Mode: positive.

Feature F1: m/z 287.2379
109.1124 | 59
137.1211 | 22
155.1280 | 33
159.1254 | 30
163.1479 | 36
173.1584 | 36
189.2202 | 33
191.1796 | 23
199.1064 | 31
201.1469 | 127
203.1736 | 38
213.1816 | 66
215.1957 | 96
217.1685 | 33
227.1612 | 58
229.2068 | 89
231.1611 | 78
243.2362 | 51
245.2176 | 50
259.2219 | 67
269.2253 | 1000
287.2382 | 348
C20H31O+; most likely C20H30O as [M+H]+. No structure assigned. (p = 0.76). RT 6.9 min.

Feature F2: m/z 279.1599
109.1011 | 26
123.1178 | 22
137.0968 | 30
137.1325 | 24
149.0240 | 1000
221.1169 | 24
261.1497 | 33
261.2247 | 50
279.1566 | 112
Tentatively Dibutyl phthalate, CCCCOC(=O)c1ccccc1C(=O)OCCCC or a related isomer (C16H22O4, [M+H]+). (p = 0.50). RT 6.9 min.
Structure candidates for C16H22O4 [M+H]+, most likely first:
- Dibutyl phthalate, CCCCOC(=O)c1ccccc1C(=O)OCCCC: 0.50
- Diisobutyl phthalate, CC(C)COC(=O)c1ccccc1C(=O)OCC(C)C: 0.07
- MEHP, CCCCC(CC)COC(=O)c1ccccc1C(=O)O: 0.05
- other: 0.38

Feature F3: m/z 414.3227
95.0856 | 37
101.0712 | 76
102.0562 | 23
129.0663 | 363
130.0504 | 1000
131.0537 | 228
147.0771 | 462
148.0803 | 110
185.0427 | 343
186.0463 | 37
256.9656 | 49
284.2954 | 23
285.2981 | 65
Tentatively Glu-C18:0, CCCCCCCCCCCCCCCCCC(=O)NC(CCC(=O)O)C(=O)O or a related isomer (C23H43NO5, [M+H]+). RT 6.9 min.

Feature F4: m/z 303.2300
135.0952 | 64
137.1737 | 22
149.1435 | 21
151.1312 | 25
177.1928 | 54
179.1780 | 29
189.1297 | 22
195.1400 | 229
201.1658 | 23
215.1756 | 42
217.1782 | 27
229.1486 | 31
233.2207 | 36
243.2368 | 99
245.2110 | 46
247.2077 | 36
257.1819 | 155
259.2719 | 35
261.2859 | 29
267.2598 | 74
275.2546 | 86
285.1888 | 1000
Tentative composition C20H31O2+. A better scan would help confirm this. Some main peaks are unassigned, so the spectrum may be mixed. RT 6.9 min.

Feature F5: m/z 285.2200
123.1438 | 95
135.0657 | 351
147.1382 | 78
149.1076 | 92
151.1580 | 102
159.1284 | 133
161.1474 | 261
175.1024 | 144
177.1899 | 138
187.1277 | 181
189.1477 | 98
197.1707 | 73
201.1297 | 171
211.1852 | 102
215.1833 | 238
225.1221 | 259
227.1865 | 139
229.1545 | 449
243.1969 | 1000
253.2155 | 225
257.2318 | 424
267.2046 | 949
Tentative composition C20H29O+. This ion alone may not settle the call. Some main peaks are unassigned, so the spectrum may be mixed. RT 7.0 min.

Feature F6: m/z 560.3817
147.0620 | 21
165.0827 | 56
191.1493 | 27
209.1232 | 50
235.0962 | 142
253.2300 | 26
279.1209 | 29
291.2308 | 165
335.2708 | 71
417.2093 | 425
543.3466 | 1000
Tentative composition C29H54NO9+. A better scan would help confirm this. Some main peaks are unassigned, so the spectrum may be mixed. RT 7.0 min.

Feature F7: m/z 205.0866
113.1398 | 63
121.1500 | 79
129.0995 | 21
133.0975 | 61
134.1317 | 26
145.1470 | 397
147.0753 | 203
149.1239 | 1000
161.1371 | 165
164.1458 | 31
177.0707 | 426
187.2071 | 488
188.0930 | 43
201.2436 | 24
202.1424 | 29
Tentative composition C12H13O3+. A better scan would help confirm this. Some main peaks are unassigned, so the spectrum may be mixed. RT 7.0 min.

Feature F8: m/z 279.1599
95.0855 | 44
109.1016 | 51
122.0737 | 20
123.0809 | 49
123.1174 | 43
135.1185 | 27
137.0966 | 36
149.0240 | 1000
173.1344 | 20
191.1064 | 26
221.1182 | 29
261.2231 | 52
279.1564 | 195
Tentatively Dibutyl phthalate, CCCCOC(=O)c1ccccc1C(=O)OCCCC or a related isomer (C16H22O4, [M+H]+). Likely class: Benzene and substituted derivatives. (p = 0.50). RT 7.1 min.
Structure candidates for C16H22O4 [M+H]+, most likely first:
- Dibutyl phthalate, CCCCOC(=O)c1ccccc1C(=O)OCCCC: 0.50
- Diisobutyl phthalate, CC(C)COC(=O)c1ccccc1C(=O)OCC(C)C: 0.07
- MEHP, CCCCC(CC)COC(=O)c1ccccc1C(=O)O: 0.05
- other: 0.38

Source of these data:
Organism or sample type: Homo sapiens
Acquired on: LTQ Velos ETD
Study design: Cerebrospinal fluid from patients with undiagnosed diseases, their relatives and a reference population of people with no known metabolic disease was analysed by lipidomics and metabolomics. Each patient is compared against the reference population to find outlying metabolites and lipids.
This injection: material: cerebrospinal fluid; clinical group: reference population, no known metabolic disease; method: LC-MS/MS lipidomics, positive mode
Study: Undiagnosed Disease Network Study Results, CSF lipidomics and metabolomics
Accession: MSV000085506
